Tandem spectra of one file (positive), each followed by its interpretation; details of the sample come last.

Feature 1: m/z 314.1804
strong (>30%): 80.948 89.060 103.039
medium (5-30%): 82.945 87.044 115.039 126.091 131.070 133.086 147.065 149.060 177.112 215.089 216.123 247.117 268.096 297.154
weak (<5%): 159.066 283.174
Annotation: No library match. No formula scored well. Neutral losses: NH3 to 297.154. Low-mass fragments fit 131.070 C6H11O3+, 115.039 C5H7O3+, 103.039 C4H7O3+, 89.060 C4H9O2+, 87.044 C4H7O2+. Commonly read as 89.060 (polyethylene glycol unit), though other structures fit. tR 1.5 min.

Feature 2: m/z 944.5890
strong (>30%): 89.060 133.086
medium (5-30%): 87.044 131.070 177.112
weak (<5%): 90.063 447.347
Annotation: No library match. No formula scored well. Low-mass fragments fit 131.070 C6H11O3+, 89.060 C4H9O2+, 87.044 C4H7O2+. Commonly read as 89.060 (polyethylene glycol unit), though other structures fit. tR 2.4 min.

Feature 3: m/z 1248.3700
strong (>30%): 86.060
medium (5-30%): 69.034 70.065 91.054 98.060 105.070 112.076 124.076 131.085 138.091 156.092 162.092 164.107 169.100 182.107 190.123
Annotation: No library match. No formula scored well. Low-mass fragments fit 164.107 C10H14NO+, 138.091 C8H12NO+, 131.085 C10H11+, 124.076 C7H10NO+, 112.076 C6H10NO+, 105.070 C8H9+, 98.060 C5H8NO+, 91.054 C7H7+, 86.060 C4H8NO+, 70.065 C4H8N+, 69.034 C4H5O+. tR 2.9 min.

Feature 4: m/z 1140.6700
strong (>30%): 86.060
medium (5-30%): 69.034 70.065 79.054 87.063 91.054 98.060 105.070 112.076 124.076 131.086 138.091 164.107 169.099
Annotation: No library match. No formula scored well. Low-mass fragments fit 164.107 C10H14NO+, 138.091 C8H12NO+, 131.086 C10H11+, 124.076 C7H10NO+, 112.076 C6H10NO+, 105.070 C8H9+, 98.060 C5H8NO+, 91.054 C7H7+, 86.060 C4H8NO+, 79.054 C6H7+, 70.065 C4H8N+, 69.034 C4H5O+. tR 2.9 min.

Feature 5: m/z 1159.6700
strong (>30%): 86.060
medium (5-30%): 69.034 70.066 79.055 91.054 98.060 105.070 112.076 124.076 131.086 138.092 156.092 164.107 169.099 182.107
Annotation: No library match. No formula scored well. Low-mass fragments fit 164.107 C10H14NO+, 138.092 C8H12NO+, 131.086 C10H11+, 124.076 C7H10NO+, 112.076 C6H10NO+, 105.070 C8H9+, 98.060 C5H8NO+, 91.054 C7H7+, 86.060 C4H8NO+, 79.055 C6H7+, 70.066 C4H8N+, 69.034 C4H5O+. tR 3.0 min.

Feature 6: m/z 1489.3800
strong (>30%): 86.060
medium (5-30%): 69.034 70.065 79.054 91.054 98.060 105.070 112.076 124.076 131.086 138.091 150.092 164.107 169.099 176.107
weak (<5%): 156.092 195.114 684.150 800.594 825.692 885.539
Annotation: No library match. No formula scored well. Low-mass fragments fit 150.092 C9H12NO+, 138.091 C8H12NO+, 131.086 C10H11+, 124.076 C7H10NO+, 112.076 C6H10NO+, 105.070 C8H9+, 98.060 C5H8NO+, 91.054 C7H7+, 86.060 C4H8NO+, 79.054 C6H7+, 70.065 C4H8N+, 69.034 C4H5O+. tR 3.0 min.

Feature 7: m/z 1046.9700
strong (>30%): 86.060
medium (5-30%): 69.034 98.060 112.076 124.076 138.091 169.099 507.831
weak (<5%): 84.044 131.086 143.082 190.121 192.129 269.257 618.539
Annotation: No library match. No formula scored well. Low-mass fragments fit 138.091 C8H12NO+, 124.076 C7H10NO+, 112.076 C6H10NO+, 98.060 C5H8NO+, 86.060 C4H8NO+, 69.034 C4H5O+. tR 3.1 min.

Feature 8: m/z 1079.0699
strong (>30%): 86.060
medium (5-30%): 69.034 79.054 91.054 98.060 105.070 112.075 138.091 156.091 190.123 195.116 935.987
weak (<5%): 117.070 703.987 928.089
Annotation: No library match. No formula scored well. Low-mass fragments fit 138.091 C8H12NO+, 105.070 C8H9+, 98.060 C5H8NO+, 91.054 C7H7+, 86.060 C4H8NO+, 79.054 C6H7+, 69.034 C4H5O+. tR 3.2 min.

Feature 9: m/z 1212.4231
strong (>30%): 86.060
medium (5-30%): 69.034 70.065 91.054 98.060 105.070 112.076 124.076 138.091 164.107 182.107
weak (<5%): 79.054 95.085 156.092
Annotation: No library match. No formula scored well. Low-mass fragments fit 164.107 C10H14NO+, 138.091 C8H12NO+, 124.076 C7H10NO+, 112.076 C6H10NO+, 105.070 C8H9+, 98.060 C5H8NO+, 91.054 C7H7+, 86.060 C4H8NO+, 70.065 C4H8N+, 69.034 C4H5O+. tR 3.5 min.

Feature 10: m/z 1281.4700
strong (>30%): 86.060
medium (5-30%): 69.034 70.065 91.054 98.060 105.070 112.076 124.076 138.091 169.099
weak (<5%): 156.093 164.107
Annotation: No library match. No formula scored well. Low-mass fragments fit 138.091 C8H12NO+, 124.076 C7H10NO+, 112.076 C6H10NO+, 105.070 C8H9+, 98.060 C5H8NO+, 91.054 C7H7+, 86.060 C4H8NO+, 70.065 C4H8N+, 69.034 C4H5O+. tR 3.5 min.

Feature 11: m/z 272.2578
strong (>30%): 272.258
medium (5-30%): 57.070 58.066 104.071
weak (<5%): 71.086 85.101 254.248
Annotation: Likely 2-(Dodecyldimethylammonio)acetate, CCCCCCCCCCCC[N+](C)(C)CC(=O)[O-] or a close isomer (C16H33NO2, [M+H]+). Class: Carboxylic acids and derivatives. Confidence 0.82. tR 3.6 min.
Annotated peaks: m/z 57.070 C4H9+; m/z 58.066 C3H8N+; m/z 71.086 C5H11+; m/z 85.101 C6H13+; m/z 104.071 C4H10NO2+; m/z 254.248 C16H32NO+; m/z 272.258 C16H34NO2+ (precursor)
Chance of each structure for C16H33NO2 [M+H]+: 2-(Dodecyldimethylammonio)acetate, CCCCCCCCCCCC[N+](C)(C)CC(=O)[O-]: 0.82; none of these: 0.18

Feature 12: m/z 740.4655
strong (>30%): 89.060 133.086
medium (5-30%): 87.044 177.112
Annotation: Likely HO-PEG16-OH, OCCOCCOCCOCCOCCOCCOCCOCCOCCOCCOCCOCCOCCOCCOCCOCCO (C32H66O17, [M+NH4]+). Class: Organooxygen compounds. Confidence 0.83. tR 3.8 min.
Annotated peaks: m/z 87.044 C4H7O2+; m/z 89.060 C4H9O2+ (*CCOCCO)
Chance of each structure for C32H66O17 [M+NH4]+: HO-PEG16-OH, OCCOCCOCCOCCOCCOCCOCCOCCOCCOCCOCCOCCOCCOCCOCCOCCO: 0.83; none of these: 0.17

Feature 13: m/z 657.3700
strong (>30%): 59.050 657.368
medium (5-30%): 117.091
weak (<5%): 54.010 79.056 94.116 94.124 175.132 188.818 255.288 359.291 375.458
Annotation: [M+Na]+ of C28H58O15; best candidate, uncertain: HO-PEG14-OH, OCCOCCOCCOCCOCCOCCOCCOCCOCCOCCOCCOCCOCCOCCO. Another ion of the same compound would help confirm this. Confidence 0.60. tR 3.9 min.
Annotated peaks: m/z 59.050 C3H7O+; m/z 117.091 C6H13O2+; m/z 657.368 C28H58NaO15+ (precursor)

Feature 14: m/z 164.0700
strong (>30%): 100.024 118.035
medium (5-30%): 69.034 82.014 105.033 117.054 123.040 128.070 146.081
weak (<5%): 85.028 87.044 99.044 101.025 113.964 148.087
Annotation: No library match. No formula scored well. Low-mass fragments fit 128.070 C6H10NO2+, 69.034 C4H5O+. tR 4.6 min.

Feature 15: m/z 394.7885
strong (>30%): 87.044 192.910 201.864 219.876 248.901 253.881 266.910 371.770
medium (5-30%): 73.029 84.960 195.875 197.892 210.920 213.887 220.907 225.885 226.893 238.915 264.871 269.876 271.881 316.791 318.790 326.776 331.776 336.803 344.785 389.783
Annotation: Reads as inorganic or metal-containing ion. Confidence 0.80. tR 8.4 min.

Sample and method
Source given for the study: environmental samples
MS platform: Q Exactive
Preparation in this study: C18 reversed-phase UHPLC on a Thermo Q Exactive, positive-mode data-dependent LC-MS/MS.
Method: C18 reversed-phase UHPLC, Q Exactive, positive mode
Project: EMP 500 Metabolomics
MassIVE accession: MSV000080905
